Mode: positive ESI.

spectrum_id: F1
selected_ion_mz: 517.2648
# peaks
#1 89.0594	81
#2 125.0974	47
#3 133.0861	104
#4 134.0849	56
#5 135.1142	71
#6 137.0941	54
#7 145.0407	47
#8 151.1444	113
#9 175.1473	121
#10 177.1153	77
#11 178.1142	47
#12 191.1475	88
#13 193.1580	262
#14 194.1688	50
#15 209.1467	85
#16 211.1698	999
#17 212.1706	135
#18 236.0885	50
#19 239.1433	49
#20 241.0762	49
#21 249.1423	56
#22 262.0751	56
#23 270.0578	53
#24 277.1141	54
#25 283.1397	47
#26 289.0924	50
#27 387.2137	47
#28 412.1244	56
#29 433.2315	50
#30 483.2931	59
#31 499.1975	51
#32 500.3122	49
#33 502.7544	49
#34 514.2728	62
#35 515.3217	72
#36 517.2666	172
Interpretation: Ion C25H41O11+, likely [M+H]+ of C25H40O11; structure open. Estimated probability 0.72. RT 3.2 min.
Peaks:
- m/z 89.0594 C4H9O2+
- m/z 133.0861 C6H13O3+
- m/z 175.1473 C13H19+
- m/z 193.1580 C13H21O+
- m/z 211.1698 C13H23O2+
- m/z 239.1433 C17H19O+
- m/z 283.1397 C11H23O8+
- m/z 289.0924 C12H17O8+
- m/z 517.2666 C25H41O11+ precursor

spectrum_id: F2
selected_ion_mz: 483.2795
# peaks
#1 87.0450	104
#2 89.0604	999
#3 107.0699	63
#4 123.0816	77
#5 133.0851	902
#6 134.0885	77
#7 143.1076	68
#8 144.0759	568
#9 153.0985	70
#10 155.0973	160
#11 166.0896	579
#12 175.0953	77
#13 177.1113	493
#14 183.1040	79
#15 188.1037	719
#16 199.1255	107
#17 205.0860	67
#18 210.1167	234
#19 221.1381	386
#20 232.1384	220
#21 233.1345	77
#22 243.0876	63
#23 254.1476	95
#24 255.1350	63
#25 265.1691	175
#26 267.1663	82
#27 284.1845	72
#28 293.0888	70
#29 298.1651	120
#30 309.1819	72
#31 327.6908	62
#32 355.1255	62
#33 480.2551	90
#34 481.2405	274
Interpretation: By mass alone: 107.0699 C4H11O3+, 89.0604 C4H9O2+. RT 3.2 min.

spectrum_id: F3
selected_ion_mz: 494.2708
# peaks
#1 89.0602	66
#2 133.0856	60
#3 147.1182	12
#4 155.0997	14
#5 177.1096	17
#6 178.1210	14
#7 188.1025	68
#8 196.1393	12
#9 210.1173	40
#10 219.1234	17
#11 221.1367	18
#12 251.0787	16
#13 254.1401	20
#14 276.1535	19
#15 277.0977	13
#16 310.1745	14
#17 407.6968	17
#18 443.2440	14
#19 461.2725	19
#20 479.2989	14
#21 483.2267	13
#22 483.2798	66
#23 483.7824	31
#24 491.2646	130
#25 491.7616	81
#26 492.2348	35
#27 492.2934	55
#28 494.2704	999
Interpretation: Tentative composition C24H41NNaO8+. This ion alone may not settle the call. RT 3.3 min.

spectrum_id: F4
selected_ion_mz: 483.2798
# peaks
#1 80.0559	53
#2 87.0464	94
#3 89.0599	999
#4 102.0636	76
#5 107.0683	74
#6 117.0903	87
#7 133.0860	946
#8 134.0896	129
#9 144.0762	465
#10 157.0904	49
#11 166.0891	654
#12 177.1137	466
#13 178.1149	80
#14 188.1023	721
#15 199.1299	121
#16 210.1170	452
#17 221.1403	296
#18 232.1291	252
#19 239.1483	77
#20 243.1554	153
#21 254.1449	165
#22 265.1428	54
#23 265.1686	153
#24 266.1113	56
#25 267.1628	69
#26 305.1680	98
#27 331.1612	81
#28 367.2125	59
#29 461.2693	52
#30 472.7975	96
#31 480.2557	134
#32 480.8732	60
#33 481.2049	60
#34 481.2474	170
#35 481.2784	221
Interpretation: Tentative composition C22H43O11+. This ion alone may not settle the call. Some main peaks are unassigned, so the spectrum may be mixed. RT 3.3 min.

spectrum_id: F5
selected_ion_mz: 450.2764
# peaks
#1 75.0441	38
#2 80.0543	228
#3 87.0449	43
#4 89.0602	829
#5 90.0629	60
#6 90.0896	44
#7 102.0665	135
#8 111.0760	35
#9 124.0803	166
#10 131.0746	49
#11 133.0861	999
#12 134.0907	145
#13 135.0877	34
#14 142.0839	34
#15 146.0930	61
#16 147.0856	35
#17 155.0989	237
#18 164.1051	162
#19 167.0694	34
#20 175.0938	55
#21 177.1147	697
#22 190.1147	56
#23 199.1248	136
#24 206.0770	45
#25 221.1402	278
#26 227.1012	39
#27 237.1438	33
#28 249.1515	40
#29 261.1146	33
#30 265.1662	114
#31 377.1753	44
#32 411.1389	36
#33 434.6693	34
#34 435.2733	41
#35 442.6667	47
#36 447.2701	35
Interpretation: By mass alone: 133.0861 C6H13O3+, 89.0602 C4H9O2+. RT 3.2 min.

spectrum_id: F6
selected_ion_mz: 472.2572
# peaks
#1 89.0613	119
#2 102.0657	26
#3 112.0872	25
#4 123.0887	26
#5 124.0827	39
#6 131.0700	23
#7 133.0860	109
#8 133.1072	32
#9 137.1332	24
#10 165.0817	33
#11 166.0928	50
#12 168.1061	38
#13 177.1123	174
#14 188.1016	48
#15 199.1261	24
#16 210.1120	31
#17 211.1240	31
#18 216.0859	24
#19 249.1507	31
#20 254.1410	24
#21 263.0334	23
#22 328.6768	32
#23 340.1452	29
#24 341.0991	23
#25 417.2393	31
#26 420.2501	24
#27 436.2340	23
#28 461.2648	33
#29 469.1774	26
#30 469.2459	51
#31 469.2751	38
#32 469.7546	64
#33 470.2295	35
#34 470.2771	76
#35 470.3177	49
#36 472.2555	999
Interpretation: By mass alone: 137.1332 C10H17+, 133.0860 C6H13O3+, 112.0872 C5H10N3+, 102.0657 C3H8N3O+. RT 3.2 min.

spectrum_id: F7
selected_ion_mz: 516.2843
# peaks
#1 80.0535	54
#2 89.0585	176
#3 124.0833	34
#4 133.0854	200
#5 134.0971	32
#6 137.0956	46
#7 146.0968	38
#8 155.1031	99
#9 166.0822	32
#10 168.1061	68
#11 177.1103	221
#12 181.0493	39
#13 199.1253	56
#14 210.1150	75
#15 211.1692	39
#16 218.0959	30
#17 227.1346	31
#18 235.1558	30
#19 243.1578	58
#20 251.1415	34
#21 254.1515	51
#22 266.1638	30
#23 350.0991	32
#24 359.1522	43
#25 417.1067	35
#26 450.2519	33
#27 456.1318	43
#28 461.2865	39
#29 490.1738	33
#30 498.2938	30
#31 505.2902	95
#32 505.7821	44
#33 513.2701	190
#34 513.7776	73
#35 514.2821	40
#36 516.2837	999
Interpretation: Tentative composition C22H46NO10S+. A better scan would help confirm this. RT 3.3 min.

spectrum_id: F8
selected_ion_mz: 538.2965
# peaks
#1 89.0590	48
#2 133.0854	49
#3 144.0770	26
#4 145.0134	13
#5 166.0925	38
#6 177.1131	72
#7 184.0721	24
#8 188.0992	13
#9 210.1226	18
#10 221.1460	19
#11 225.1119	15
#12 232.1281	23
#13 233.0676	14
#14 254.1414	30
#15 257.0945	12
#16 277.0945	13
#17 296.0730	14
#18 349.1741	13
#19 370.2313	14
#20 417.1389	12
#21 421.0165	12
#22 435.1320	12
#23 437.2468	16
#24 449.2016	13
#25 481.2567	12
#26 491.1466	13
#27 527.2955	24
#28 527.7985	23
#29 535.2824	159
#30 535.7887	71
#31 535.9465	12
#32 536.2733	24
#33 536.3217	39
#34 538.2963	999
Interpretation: Tentative composition C26H45NNaO9+. This ion alone may not settle the call. RT 3.3 min.

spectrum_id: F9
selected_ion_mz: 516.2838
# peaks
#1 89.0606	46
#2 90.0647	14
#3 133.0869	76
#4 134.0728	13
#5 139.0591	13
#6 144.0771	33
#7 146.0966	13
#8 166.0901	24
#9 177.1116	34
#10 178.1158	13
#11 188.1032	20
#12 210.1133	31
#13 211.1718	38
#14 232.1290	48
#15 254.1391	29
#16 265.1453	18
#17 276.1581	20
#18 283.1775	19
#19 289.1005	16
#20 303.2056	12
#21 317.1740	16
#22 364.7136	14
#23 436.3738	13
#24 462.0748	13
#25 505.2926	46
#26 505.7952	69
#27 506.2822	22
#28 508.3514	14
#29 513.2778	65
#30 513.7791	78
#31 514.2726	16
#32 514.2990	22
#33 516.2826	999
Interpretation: Tentative composition C22H46NO10S+. A better scan would help confirm this. RT 3.3 min.

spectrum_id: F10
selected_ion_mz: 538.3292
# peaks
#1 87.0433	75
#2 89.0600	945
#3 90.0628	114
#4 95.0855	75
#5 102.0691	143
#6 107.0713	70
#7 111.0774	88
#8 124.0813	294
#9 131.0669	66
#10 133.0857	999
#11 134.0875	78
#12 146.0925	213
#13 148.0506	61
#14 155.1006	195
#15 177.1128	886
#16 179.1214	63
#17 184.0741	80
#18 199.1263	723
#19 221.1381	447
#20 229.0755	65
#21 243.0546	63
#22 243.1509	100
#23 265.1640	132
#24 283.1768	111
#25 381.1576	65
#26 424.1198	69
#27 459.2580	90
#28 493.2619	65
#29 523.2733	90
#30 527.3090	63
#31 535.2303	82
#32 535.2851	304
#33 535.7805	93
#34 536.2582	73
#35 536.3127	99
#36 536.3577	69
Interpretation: By mass alone: 146.0925 C5H12N3O2+, 95.0855 C7H11+, 89.0600 C4H9O2+. RT 3.4 min.

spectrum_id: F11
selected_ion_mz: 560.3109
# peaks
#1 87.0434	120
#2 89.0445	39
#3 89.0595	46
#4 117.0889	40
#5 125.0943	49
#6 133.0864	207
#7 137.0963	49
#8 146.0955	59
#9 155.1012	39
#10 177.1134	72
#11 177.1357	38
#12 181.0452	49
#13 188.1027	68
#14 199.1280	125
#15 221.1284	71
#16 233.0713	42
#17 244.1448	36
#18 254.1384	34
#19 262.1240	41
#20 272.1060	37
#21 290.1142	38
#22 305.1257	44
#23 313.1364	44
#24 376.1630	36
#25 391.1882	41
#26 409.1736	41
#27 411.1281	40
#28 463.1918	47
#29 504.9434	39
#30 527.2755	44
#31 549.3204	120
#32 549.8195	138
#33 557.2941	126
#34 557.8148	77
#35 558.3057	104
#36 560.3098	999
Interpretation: By mass alone: 137.0963 C9H13O+, 133.0864 C6H13O3+, 89.0595 C4H9O2+, 87.0434 C4H7O2+. RT 3.4 min.

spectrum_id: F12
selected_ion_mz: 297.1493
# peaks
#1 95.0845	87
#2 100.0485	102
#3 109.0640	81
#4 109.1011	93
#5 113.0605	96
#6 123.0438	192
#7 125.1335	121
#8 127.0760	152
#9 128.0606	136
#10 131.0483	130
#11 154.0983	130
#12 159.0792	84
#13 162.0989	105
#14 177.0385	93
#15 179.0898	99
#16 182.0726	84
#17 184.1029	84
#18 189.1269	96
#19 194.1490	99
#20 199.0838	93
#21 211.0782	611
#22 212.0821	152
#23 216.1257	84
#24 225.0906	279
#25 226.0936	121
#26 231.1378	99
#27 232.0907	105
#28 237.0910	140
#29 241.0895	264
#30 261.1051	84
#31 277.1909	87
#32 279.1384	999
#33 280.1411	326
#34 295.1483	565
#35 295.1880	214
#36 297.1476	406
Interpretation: Tentative composition C19H21O3+. RT 3.3 min.

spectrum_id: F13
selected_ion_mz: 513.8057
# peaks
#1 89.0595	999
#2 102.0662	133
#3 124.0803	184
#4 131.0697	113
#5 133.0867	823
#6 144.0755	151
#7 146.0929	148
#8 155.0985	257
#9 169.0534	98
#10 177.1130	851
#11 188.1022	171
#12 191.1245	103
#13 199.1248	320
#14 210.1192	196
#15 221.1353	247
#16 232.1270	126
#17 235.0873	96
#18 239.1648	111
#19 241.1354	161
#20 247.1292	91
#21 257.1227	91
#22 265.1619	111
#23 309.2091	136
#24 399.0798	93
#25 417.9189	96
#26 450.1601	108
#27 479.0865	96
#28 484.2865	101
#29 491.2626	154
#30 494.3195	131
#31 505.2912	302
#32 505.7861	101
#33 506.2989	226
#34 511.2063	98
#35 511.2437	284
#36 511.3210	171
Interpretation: By mass alone: 133.0867 C6H13O3+, 102.0662 C3H8N3O+, 89.0595 C4H9O2+. RT 3.3 min.

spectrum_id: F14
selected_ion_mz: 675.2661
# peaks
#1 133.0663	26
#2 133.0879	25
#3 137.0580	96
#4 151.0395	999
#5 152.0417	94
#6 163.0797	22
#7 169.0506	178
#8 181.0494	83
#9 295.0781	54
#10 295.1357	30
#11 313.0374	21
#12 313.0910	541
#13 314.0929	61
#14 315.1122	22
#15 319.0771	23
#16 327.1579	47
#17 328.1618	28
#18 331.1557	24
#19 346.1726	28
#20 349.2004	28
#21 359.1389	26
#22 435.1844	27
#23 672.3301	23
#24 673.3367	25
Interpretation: Tentatively COc1cc(CC(CO)C(CO)Cc2ccc(OC3OC(COC(=O)c4ccc(O)c(OC)c4)C(O)C(O)C3O)c(OC)c2)ccc1O or a related isomer (C34H42O14, [M+H]+). Estimated probability 0.52. RT 3.4 min.
Ranked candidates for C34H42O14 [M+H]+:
- COc1cc(CC(CO)C(CO)Cc2ccc(OC3OC(COC(=O)c4ccc(O)c(OC)c4)C(O)C(O)C3O)c(OC)c2)ccc1O: 0.41
- something else: 0.59
Peaks:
- m/z 151.0395 C8H7O3+
- m/z 169.0506 C8H9O4+
- m/z 181.0494 C9H9O4+
- m/z 313.0910 C14H17O8+
- m/z 327.1579 C20H23O4+

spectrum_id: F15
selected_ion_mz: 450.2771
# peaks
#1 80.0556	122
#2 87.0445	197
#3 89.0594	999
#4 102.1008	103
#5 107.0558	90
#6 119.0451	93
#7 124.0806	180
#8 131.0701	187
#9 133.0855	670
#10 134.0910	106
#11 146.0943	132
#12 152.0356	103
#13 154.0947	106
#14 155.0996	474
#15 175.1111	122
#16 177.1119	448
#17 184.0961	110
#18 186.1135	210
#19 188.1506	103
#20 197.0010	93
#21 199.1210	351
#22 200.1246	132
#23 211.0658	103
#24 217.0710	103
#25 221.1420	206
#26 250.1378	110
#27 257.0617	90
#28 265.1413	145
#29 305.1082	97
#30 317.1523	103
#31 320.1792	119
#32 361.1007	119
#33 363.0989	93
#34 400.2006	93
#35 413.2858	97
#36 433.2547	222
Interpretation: By mass alone: 89.0594 C4H9O2+, 87.0445 C4H7O2+. RT 3.2 min.

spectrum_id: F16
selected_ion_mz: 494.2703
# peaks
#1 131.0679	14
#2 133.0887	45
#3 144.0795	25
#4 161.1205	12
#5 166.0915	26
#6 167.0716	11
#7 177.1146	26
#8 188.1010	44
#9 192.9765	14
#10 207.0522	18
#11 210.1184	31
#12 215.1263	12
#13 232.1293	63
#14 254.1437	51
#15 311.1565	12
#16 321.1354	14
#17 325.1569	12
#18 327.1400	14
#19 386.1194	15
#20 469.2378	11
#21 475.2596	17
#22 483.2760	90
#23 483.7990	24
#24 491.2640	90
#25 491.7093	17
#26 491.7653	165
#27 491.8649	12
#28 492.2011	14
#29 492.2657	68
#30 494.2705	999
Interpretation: Tentative composition C24H41NNaO8+. This ion alone may not settle the call. RT 3.2 min.
